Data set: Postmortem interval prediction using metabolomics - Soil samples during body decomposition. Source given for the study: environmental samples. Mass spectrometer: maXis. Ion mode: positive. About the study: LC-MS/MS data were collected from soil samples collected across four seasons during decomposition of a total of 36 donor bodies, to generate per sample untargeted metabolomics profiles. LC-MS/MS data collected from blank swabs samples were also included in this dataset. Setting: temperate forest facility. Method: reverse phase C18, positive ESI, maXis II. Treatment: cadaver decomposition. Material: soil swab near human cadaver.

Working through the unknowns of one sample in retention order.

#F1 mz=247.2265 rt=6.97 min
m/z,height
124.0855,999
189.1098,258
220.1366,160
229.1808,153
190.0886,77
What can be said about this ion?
Ion formula probably C14H31O3+. This ion alone may not settle the call. Some main peaks are unassigned, so the spectrum may be mixed.

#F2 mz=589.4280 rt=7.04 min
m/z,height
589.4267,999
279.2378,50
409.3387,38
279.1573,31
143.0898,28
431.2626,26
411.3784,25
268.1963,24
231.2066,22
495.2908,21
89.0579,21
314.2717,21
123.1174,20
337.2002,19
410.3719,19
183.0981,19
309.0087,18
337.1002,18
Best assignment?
Low-mass fragments fit 123.1174 C9H15+, 89.0579 C4H9O2+.

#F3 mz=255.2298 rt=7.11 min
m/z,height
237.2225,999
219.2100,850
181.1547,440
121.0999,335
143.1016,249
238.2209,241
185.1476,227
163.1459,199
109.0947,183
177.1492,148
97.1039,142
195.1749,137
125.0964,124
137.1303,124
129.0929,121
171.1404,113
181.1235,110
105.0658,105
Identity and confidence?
Ion formula C16H31O2+; adduct and structure open.

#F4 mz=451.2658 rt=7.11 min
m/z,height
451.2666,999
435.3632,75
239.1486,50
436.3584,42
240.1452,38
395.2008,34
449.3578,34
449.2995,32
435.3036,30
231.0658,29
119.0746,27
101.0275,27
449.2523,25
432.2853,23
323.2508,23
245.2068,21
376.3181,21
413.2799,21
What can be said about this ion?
Ion formula C23H40NaO7+; adduct and structure open. This ion alone may not settle the call.

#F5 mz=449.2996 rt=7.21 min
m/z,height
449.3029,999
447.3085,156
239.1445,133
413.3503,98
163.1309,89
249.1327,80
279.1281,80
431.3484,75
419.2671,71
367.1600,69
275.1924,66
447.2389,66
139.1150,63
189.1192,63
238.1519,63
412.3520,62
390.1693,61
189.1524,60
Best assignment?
Low-mass fragments fit 163.1309 C8H19O3+.

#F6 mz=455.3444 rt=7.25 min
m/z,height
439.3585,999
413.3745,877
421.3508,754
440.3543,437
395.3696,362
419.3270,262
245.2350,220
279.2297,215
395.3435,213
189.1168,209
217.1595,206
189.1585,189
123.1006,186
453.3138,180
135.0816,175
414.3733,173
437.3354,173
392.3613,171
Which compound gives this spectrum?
Neutral losses: H2O to 437.3354, 2 H2O to 419.3270.

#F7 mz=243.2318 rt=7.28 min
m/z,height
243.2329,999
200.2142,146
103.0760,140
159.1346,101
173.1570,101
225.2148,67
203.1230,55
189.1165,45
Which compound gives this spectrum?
Ion C15H31O2+, likely [M+H]+ of C15H30O2; structure open.

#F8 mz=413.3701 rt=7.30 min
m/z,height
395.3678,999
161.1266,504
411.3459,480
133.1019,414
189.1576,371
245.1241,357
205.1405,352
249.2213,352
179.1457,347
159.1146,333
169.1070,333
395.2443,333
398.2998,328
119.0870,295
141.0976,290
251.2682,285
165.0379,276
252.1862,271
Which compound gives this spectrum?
No confident match or formula.

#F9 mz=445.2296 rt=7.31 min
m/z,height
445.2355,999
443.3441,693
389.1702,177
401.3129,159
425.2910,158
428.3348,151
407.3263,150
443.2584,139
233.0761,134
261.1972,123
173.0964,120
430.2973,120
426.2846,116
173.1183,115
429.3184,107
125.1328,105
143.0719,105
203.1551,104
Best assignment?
Neutral losses: C4H8 to 389.1702. Low-mass fragments fit 125.1328 C9H17+.

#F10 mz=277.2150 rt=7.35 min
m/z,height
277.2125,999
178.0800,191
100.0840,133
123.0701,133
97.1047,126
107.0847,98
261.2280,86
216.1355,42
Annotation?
Ion formula probably C18H29O2+. This scan alone may not settle the call.

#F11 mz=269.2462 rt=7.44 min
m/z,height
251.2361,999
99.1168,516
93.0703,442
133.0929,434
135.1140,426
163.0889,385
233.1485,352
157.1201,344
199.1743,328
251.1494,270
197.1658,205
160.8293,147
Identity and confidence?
Ion C17H33O2+, likely [M+H]+ of C17H32O2; structure open.

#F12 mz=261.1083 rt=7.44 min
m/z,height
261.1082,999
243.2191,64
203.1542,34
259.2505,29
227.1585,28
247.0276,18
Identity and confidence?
Ion formula probably C13H18NaO4+. This ion alone may not settle the call.

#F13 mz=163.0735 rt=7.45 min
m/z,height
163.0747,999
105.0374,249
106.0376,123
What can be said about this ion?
Ion formula C10H11O2+; adduct and structure open. This scan alone may not settle the call.

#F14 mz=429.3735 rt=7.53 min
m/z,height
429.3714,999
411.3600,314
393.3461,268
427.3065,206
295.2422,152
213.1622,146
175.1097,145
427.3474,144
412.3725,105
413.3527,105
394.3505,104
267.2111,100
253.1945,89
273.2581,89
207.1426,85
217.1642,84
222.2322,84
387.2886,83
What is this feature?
Ion formula probably C29H49O2+.

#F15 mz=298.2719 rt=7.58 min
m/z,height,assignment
257.2469,999,C16H33O2+ loss of C2H3N
239.2371,569,C16H31O+ loss of C2H5NO
275.2558,230,
258.2478,155,
240.2392,64,
97.1027,53,C7H13+
109.0987,47,
275.2037,45,
298.2707,40,C18H36NO2+ precursor
93.0676,40,
276.2573,37,
89.0627,36,
97.0579,33,
173.1449,33,
111.0859,31,
123.1186,28,
95.0833,27,
163.1526,26,
Best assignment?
Ion formula C18H36NO2+; adduct and structure open. This scan alone may not settle the call. Confidence 0.90.

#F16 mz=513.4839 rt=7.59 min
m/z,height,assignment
239.2364,999,C16H31O+
257.2485,502,C16H33O2+
258.2485,146,
97.0992,100,
240.2339,92,
511.3739,88,
137.1317,85,C10H17+
276.2689,77,
275.2559,75,C16H35O3+
453.3322,63,
275.2277,57,
511.2749,55,
511.3191,54,
495.3547,52,
95.0875,52,
191.1581,50,
257.1944,48,
189.1080,44,
What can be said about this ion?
Ion formula probably C32H65O4+. This scan alone may not settle the call. Confidence 0.68.

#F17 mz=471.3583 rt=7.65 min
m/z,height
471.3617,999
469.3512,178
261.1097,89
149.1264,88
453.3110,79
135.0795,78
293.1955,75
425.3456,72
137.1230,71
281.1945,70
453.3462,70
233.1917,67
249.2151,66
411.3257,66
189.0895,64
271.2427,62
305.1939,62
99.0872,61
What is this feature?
Ion formula probably C29H47N2O3+. This ion alone may not settle the call.

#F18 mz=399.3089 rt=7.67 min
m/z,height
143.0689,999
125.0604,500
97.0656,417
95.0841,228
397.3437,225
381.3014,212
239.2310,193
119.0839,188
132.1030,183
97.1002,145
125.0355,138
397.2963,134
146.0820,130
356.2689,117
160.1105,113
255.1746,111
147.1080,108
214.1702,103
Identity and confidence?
Neutral losses: H2O to 381.3014. Low-mass fragments fit 97.1002 C7H13+.

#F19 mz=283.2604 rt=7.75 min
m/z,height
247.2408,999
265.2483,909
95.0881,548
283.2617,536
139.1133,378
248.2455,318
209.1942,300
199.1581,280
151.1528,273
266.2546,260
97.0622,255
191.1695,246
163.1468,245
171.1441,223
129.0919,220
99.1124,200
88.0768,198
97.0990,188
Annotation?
Ion formula probably C18H35O2+. Some main peaks are unassigned, so the spectrum may be mixed.

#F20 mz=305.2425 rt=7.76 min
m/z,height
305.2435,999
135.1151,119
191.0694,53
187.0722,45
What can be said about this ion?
Ion formula probably C18H34NaO2+. This ion alone may not settle the call. Confidence 0.85.

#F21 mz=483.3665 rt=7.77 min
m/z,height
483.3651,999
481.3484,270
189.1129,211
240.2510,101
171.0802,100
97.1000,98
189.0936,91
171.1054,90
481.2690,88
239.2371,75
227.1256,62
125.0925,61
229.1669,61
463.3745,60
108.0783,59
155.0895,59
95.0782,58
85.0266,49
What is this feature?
Ion formula probably C28H51O6+. This ion alone may not settle the call.

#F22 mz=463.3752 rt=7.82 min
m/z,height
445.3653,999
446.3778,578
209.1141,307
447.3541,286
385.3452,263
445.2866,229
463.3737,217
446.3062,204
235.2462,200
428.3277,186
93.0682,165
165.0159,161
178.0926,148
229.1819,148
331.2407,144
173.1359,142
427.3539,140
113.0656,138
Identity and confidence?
Ion formula probably C29H51O4+. This scan alone may not settle the call. Some main peaks are unassigned, so the spectrum may be mixed.

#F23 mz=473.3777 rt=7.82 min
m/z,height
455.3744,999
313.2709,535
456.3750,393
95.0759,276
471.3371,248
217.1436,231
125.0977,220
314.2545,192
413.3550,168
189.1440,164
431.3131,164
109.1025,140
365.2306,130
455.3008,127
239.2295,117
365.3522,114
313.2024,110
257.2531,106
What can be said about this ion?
Ion formula C27H53O6+; adduct and structure open. This scan alone may not settle the call. Some main peaks are unassigned, so the spectrum may be mixed.

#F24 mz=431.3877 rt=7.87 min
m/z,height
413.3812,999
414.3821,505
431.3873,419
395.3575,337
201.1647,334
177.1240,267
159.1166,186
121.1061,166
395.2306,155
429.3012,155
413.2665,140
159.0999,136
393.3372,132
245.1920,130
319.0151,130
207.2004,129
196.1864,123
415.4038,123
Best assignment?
Ion formula probably C29H51O2+.

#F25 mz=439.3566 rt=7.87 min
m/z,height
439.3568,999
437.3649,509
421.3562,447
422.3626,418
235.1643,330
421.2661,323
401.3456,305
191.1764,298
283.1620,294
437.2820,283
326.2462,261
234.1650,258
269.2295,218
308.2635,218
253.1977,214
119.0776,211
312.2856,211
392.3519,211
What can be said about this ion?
Ion formula probably C30H47O2+. This scan alone may not settle the call. Some main peaks are unassigned, so the spectrum may be mixed.
